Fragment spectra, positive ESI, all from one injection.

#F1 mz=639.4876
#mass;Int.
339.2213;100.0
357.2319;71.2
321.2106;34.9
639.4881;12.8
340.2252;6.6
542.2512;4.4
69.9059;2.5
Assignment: Tentative formulas, best first: C34H73O6P2+ (score 0.24, explains 88%). Observed at 417 s.

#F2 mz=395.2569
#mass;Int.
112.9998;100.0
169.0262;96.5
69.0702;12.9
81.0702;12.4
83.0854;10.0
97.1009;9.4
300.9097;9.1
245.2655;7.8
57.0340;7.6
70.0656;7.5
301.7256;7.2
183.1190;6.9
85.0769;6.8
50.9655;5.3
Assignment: Tentative formulas, best first: C19H40O6P+ (score 0.23, explains 66%). Fragments with one fitting formula: 97.1009 C7H13+, 83.0854 C6H11+, 81.0702 C6H9+, 70.0656 C4H8N+, 69.0702 C5H9+, 57.0340 C3H5O+. Observed at 407 s.

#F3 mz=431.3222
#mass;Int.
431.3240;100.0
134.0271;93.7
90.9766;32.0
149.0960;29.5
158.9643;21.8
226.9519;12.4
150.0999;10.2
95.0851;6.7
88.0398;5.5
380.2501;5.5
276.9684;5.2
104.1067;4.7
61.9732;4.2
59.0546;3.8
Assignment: Fragments with one fitting formula: 104.1067 C5H14NO+, 95.0851 C7H11+, 88.0398 C3H6NO2+. Observed at 414 s.
